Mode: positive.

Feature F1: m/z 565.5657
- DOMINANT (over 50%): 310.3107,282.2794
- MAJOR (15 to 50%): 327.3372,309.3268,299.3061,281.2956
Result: [M+H]+ of C36H72N2O2; probably N-[2-(hexadecanoylamino)ethyl]octadecanamide, CCCCCCCCCCCCCCCCCC(=O)NCCNC(=O)CCCCCCCCCCCCCCC or a near isomer. Likely class: Fatty Acyls. Confidence 0.73. Retention 22.8 min.
Chance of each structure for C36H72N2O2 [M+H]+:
  N-[2-(hexadecanoylamino)ethyl]octadecanamide, CCCCCCCCCCCCCCCCCC(=O)NCCNC(=O)CCCCCCCCCCCCCCC: 0.73
  something else: 0.27
Peak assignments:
  281.2956 C18H37N2+
  282.2794 C18H36NO+
  299.3061 C18H39N2O+
  309.3268 C20H41N2+
  310.3107 C20H40NO+
  327.3372 C20H43N2O+

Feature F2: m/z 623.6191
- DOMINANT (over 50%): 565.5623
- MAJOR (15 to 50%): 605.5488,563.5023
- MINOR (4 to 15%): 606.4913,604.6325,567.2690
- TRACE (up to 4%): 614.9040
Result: Reads as inorganic or metal-containing ion. A better scan would help confirm this. Confidence 0.78. Retention 22.9 min.

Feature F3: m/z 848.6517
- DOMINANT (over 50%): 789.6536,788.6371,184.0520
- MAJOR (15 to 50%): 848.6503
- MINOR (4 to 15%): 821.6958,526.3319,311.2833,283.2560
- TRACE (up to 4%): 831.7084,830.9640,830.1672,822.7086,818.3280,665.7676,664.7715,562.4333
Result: C50H91NO7P+; most likely C50H90NO7P as [M+H]+. No structure assigned. A better scan would help confirm this. Confidence 0.75. Retention 22.8 min.
Peak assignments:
  789.6536 C49H90O5P+ (CHNO2 lost)
  848.6503 precursor

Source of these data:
Source: Homo sapiens
Acquired on: LTQ Velos ETD
Study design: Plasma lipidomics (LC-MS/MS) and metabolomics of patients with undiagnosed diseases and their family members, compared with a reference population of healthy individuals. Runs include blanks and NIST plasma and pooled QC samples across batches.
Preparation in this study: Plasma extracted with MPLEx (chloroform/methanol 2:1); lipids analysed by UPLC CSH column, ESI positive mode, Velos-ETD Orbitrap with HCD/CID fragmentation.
Run details: material: blood plasma; method: LC-MS/MS lipidomics, positive mode
Data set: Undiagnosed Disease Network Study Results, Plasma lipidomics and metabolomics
